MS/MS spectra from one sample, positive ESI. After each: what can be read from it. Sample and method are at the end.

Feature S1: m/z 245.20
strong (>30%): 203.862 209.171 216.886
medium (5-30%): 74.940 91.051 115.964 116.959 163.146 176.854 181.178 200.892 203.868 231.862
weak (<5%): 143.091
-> Reads as inorganic or metal-containing ion. This scan alone may not settle the call. RT = 17.0 min

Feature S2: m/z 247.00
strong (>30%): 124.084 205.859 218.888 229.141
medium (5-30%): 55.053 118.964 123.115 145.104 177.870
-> Reads as inorganic or metal-containing ion. This scan alone may not settle the call. RT = 17.0 min

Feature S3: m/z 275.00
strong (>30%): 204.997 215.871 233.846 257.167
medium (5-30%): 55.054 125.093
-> Reads as inorganic or metal-containing ion. This scan alone may not settle the call. RT = 17.0 min

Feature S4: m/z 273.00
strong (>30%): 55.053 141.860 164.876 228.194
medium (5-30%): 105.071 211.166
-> Reads as inorganic or metal-containing ion. This scan alone may not settle the call. RT = 17.0 min

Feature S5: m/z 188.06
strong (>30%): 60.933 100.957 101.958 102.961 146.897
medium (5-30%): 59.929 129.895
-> Reads as inorganic or metal-containing ion. RT = 17.0 min

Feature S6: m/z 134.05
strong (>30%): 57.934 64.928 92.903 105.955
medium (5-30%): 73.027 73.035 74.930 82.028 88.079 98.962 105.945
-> Reads as inorganic or metal-containing ion. RT = 17.0 min

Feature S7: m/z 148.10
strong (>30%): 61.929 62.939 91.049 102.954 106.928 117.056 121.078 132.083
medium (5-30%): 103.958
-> Reads as inorganic or metal-containing ion. RT = 17.0 min

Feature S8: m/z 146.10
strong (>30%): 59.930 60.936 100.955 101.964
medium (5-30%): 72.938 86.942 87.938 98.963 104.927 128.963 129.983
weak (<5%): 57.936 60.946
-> Reads as inorganic or metal-containing ion. RT = 17.0 min

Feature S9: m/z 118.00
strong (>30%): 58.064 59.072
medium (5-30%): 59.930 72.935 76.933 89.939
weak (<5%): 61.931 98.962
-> Reads as inorganic or metal-containing ion. This scan alone may not settle the call. RT = 17.0 min

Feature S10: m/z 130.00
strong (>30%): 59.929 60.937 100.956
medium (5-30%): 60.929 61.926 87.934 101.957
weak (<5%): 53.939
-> Reads as inorganic or metal-containing ion. RT = 17.0 min

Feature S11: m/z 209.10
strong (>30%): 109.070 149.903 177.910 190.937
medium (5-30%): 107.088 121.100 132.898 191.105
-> Reads as inorganic or metal-containing ion. RT = 17.0 min

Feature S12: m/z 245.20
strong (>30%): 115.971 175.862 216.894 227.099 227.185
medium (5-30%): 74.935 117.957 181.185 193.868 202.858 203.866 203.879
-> Reads as inorganic or metal-containing ion. This scan alone may not settle the call. RT = 17.0 min

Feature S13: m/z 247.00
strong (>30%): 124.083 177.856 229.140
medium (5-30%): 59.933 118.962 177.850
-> Reads as inorganic or metal-containing ion. This scan alone may not settle the call. RT = 17.0 min

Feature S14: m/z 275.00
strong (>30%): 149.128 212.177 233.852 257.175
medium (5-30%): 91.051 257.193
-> Reads as inorganic or metal-containing ion. This scan alone may not settle the call. RT = 17.0 min

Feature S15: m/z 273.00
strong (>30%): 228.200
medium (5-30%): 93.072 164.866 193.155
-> Reads as inorganic or metal-containing ion. This scan alone may not settle the call. RT = 17.0 min

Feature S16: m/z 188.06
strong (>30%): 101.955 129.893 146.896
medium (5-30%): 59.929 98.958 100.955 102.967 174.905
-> Reads as inorganic or metal-containing ion. RT = 17.0 min

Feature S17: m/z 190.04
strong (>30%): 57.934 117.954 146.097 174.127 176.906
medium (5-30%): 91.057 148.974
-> Reads as inorganic or metal-containing ion. This scan alone may not settle the call. RT = 17.0 min

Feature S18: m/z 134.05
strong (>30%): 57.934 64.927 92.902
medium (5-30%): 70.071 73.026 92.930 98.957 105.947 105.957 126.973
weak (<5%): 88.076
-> Reads as inorganic or metal-containing ion. This scan alone may not settle the call. RT = 17.0 min

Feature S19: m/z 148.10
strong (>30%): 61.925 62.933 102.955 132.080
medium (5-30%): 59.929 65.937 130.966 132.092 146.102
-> Reads as inorganic or metal-containing ion. This scan alone may not settle the call. RT = 17.0 min

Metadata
Sample origin: Mus musculus
Mass spectrometer: ABI Sciex 5600 TripleTOF
Preparation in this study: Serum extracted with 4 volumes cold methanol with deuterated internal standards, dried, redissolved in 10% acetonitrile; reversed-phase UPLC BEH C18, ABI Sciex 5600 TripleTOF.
Treatment: none (chow diet)
Material: serum
Genotype: Ahr knockout (Ahr-/-)
Sample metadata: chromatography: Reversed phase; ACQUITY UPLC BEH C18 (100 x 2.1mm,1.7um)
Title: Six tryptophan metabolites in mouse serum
